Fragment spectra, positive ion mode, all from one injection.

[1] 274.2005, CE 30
strong (>30%): 239.1279 221.1171 211.1336 [C12H19O3+ loss of C2H9NO] 203.1063 199.0954 193.1236 [C12H17O2+ loss of C2H11NO2] 181.0865 113.0601 [C6H9O2+] 111.0442 [C6H7O2+] 109.0656 [C7H9O+] 101.0602 [C5H9O2+] 71.0862 [C5H11+] 58.0659
medium (5-30%): 238.1141 179.1059 137.0947 123.0815 [C8H11O+] 97.0662 96.9620
What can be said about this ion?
Ion formula probably C14H28NO4+. A better scan would help confirm this. (p = 0.89). It comes off at 521 s.

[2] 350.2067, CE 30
strong (>30%): 166.0867 [C9H12NO2+] 157.1334 [C8H17N2O+] 86.0969 [C5H12N+]
medium (5-30%): 237.1237 [C12H17N2O3+] 185.1283 [C9H17N2O2+] 120.0811 [C8H10N+]
Which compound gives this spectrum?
[M+H]+ of C18H27N3O4; probably Ile-Ala-Phe, CCC(C)C(N)C(=O)NC(C)C(=O)NC(Cc1ccccc1)C(=O)O or a near isomer. (p = 0.72). It comes off at 521 s.
Possible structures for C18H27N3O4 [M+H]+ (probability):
- Ile-Ala-Phe, CCC(C)C(N)C(=O)NC(C)C(=O)NC(Cc1ccccc1)C(=O)O (72%)
- Leu-Ala-Phe, CC(C)CC(N)C(=O)NC(C)C(=O)NC(Cc1ccccc1)C(=O)O (6%)
- something else (22%)

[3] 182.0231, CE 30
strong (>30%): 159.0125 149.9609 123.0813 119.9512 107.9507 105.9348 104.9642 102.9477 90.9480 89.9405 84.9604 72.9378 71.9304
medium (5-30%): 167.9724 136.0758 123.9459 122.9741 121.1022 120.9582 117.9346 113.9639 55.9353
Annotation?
Reads as inorganic or metal-containing ion. (p = 0.80). It comes off at 522 s.

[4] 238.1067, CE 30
strong (>30%): 192.1014 120.0809 [C8H10N+]
medium (5-30%): 166.0865 [C9H12NO2+ loss of C3H4O2]
weak (<5%): 121.0845
What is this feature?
C12H16NO4+; most likely C12H15NO4 as [M+H]+. No structure assigned. Likely class: Carboxylic acids and derivatives. (p = 0.96). It comes off at 522 s.
Possible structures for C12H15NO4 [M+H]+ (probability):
- N-lactoyl-phenylalanine, CC(O)C(=O)NC(Cc1ccccc1)C(=O)O (30%)
- 3-hydroxypropionyl phenylalanine, O=C(CCO)NC(Cc1ccccc1)C(=O)O (7%)
- something else (63%)

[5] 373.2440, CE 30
strong (>30%): 242.1512 [C11H20N3O3+] 131.1178 [C6H15N2O+] 86.0969 [C5H12N+]
medium (5-30%): 260.1584 243.1330 225.1244 [C11H17N2O3+] 208.0968
Annotation?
Tentatively Gln-Leu-Ile, CCC(C)C(NC(=O)C(CC(C)C)NC(=O)C(N)CCC(N)=O)C(=O)O or a related isomer (C17H32N4O5, [M+H]+). (p = 0.50). It comes off at 523 s.

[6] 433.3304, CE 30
strong (>30%): 169.0871 [C9H13O3+] 149.0230 [C8H5O3+] 85.1018 [C6H13+] 71.0863 [C5H11+] 57.0709 [C4H9+]
medium (5-30%): 184.0744 133.0864 127.0757 [C7H11O2+] 101.0602 [C5H9O2+] 89.0602 88.0761 70.9721 58.0659
weak (<5%): 265.1819 254.0869
Identity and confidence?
C27H45O4+; most likely C27H44O4 as [M+H]+. No structure assigned. Likely class: Benzene and substituted derivatives. (p = 0.89). It comes off at 524 s.
Possible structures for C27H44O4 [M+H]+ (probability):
- CC(C)CCCCCCCOC(=O)c1ccccc1C(=O)OCCCCCCC(C)C (14%)
- 2-O-decyl 1-O-nonyl benzene-1,2-dicarboxylate, CCCCCCCCCCOC(=O)c1ccccc1C(=O)OCCCCCCCCC (9%)
- something else (77%)

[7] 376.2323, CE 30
strong (>30%): 263.1378 169.0868 [C9H13O3+] 155.0710 [C8H11O3+] 113.0601 [C6H9O2+] 111.0443 [C6H7O2+] 101.0602 [C5H9O2+] 99.0442 [C5H7O2+] 97.0653 [C6H9O+] 87.1004 86.0969 58.0659
medium (5-30%): 227.1277 [C12H19O4+] 152.0303 143.0718 88.0762
Identity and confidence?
Ion formula probably C18H34NO7+. The call may need more than this one scan. (p = 0.66). It comes off at 524 s.

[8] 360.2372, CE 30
strong (>30%): 199.0980 [C10H15O4+] 169.0868 [C9H13O3+] 140.1439 [C9H18N+] 88.0761 [C4H10NO+] 86.0969 [C5H12N+] 72.0816 [C4H10N+] 58.0663 [C3H8N+]
medium (5-30%): 335.4168 315.1581 201.1251 179.1059 153.0901 150.0986 140.8832 123.0802 [C8H11O+] 109.0656 [C7H9O+] 99.0451 [C5H7O2+] 97.0653 [C6H9O+]
What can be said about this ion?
Ion formula probably C18H34NO6+. (p = 0.83). It comes off at 524 s.
Possible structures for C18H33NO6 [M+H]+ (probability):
- CN(C)CCCOC1(C)C(C2COC(C)(C)O2)OC2OC(C)(C)OC21 (13%)
- CCN(CC)CCOC1C(C2COC(C)(C)O2)OC2OC(C)(C)OC21 (9%)
- something else (78%)

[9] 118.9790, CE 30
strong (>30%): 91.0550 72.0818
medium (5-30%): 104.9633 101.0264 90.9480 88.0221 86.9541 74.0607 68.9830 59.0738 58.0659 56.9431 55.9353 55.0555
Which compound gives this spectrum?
Reads as inorganic or metal-containing ion. A better scan would help confirm this. (p = 0.78). It comes off at 524 s.

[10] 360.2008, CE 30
strong (>30%): 315.1634 231.1976 206.1434 199.0954 197.0805 [C10H13O4+] 181.0865 [C10H13O3+] 169.0868 [C9H13O3+] 140.1439 [C9H18N+] 139.0753 [C8H11O2+] 123.0815 [C8H11O+] 113.0601 [C6H9O2+] 111.0454 [C6H7O2+] 97.0653 [C6H9O+] 88.0762 [C4H10NO+] 86.0969 [C5H12N+] 72.0816 [C4H10N+] 58.0663 [C3H8N+] 57.0708 [C4H9+]
medium (5-30%): 193.1211
Identity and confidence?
Ion formula probably C17H30NO7+. A better scan would help confirm this. (p = 0.69). It comes off at 525 s.

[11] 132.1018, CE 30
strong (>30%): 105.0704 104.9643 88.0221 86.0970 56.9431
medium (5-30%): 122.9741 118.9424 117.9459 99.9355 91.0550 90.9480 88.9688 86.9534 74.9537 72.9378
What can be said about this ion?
Ion formula C6H14NO2+; adduct and structure open. Much of the strong signal is not assigned to this ion. It comes off at 526 s.

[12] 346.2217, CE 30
strong (>30%): 140.1438 58.0660
medium (5-30%): 304.2025 265.1451 [C15H21O4+ loss of C2H11NO2] 187.0908 185.0805 [C9H13O4+] 183.1024 [C10H15O3+] 169.0847 141.1469 123.0802 [C8H11O+] 113.0601 [C6H9O2+] 97.0653 [C6H9O+] 88.0761 59.0695 57.0708 [C4H9+]
weak (<5%): 283.1547 [C15H23O5+ loss of C2H9NO] 262.9760 171.1003
Identity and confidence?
Ion formula probably C17H32NO6+. (p = 0.80). It comes off at 526 s.

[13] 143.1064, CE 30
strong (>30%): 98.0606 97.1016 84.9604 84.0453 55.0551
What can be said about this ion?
C8H15O2+; most likely C8H14O2 as [M+H]+. No structure assigned. It comes off at 528 s.

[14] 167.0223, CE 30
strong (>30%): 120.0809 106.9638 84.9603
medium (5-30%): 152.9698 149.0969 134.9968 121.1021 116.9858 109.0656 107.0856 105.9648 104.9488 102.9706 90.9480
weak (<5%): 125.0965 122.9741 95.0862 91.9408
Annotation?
Reads as inorganic or metal-containing ion. (p = 0.80). It comes off at 528 s.

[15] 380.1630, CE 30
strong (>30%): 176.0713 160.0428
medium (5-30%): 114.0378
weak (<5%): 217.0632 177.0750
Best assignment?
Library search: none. Tentative formulas, best first: C18H26N3O4S+, score 0.80. Top candidate: [M+H]+ of C18H25N3O4S. Under C18H26N3O4S+: peaks explained: 176.0713 C10H10NO2+, 160.0428 C6H10NO2S+, 114.0378 C5H8NS+. It comes off at 529 s.

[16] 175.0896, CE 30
strong (>30%): 130.0324 [C5H8NOS+ loss of C2H7N] 88.0221 [C3H6NS+ loss of C4H9NO]
medium (5-30%): 175.0893 [C7H15N2OS+ precursor] 117.9799 116.9728 115.9641 114.9569 98.0246
weak (<5%): 132.9670
Best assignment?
C7H15N2OS+; most likely C7H14N2OS as [M+H]+. No structure assigned. (p = 0.88). It comes off at 529 s.
Possible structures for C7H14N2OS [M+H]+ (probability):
- N,N-dimethylmorpholine-4-carbothioamide, CN(C)C(=S)N1CCOCC1 (37%)
- something else (63%)

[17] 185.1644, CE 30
strong (>30%): 185.1641 [C10H21N2O+ precursor] 73.0402 [C2H5N2O+]
medium (5-30%): 119.9502 117.9799 115.9643 114.9570 83.0863 [C6H11+] 69.9040 69.0706 [C5H9+] 61.0406
weak (<5%): 161.9687 142.1593 [C9H20N+ loss of HNCO] 116.9726
Identity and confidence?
Ion formula probably C10H21N2O+. (p = 0.59). It comes off at 530 s.

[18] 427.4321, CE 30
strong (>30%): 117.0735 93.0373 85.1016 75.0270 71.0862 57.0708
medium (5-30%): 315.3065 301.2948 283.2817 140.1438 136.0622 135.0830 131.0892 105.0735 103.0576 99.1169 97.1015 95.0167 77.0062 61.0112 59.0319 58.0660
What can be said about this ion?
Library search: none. Formula: undetermined. Fragments with one fitting formula: 140.1438 C9H18N+, 136.0622 C5H6N5+, 99.1169 C7H15+, 97.1015 C7H13+, 85.1016 C6H13+, 71.0862 C5H11+. Possible markers: 136.0622 (protonated adenine). It comes off at 530 s.

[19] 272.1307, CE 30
strong (>30%): 272.1310 [C13H22NO3S+ precursor] 133.1009 [C10H13+] 93.0706 [C7H9+]
medium (5-30%): 226.1246 214.0882 183.0836 [C10H15OS+ loss of C3H7NO2] 168.1378 [C10H18NO+] 151.1121 [C10H15O+] 149.0955 125.0965 [C8H13O+] 111.0442 [C6H7O2+] 107.0857 [C8H11+] 81.0706 [C6H9+] 58.0659 [C3H8N+]
weak (<5%): 167.1066 [C10H15O2+] 165.0745 [C10H13S+] 134.1057 132.0110 [C4H6NO2S+] 123.0802 [C8H11O+] 105.0704 [C8H9+]
Identity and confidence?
Ion formula probably C13H22NO3S+. (p = 0.78). It comes off at 530 s.

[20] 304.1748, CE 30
strong (>30%): 169.0868 [C9H13O3+] 140.1434 70.0884 58.0658
medium (5-30%): 269.1412 229.1015 223.1328 [C13H19O3+ loss of CH7NO3] 209.1171 [C12H17O3+ loss of C2H9NO3] 167.0698 127.0757 [C7H11O2+] 123.0815 [C8H11O+] 113.0601 [C6H9O2+] 111.1175 [C8H15+] 109.0656 [C7H9O+] 106.0145 102.9280 101.0602 [C5H9O2+] 95.0862 [C7H11+] 88.0769 86.0689 69.0712 57.0708 [C4H9+]
Which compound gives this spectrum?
Ion formula probably C14H26NO6+. (p = 0.85). It comes off at 531 s.

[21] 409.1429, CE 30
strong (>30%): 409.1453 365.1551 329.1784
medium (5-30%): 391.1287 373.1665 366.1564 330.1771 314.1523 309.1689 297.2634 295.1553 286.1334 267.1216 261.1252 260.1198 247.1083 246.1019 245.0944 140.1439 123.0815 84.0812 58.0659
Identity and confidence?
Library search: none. Formula: undetermined. Losses from the precursor: CO2 to 365.1551. Fragments with one fitting formula: 140.1439 C9H18N+, 84.0812 C5H10N+. Possible markers: 84.0812 (lysine or pipecolate immonium). It comes off at 532 s.

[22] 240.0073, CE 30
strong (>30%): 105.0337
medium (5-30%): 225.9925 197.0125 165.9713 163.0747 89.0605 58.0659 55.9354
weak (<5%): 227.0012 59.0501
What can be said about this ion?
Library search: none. Tentative formulas, best first: C8H6N3O4S+, score 0.14. It comes off at 533 s.

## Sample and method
Species: Homo sapiens
Mass spectrometer: Agilent 6545 QTOF
Extract: 80% methanol
Material: breast cancer cells
Strain: MDA-MB-231
Genotype: KDM2B knockdown (shKDM2B)
Sample: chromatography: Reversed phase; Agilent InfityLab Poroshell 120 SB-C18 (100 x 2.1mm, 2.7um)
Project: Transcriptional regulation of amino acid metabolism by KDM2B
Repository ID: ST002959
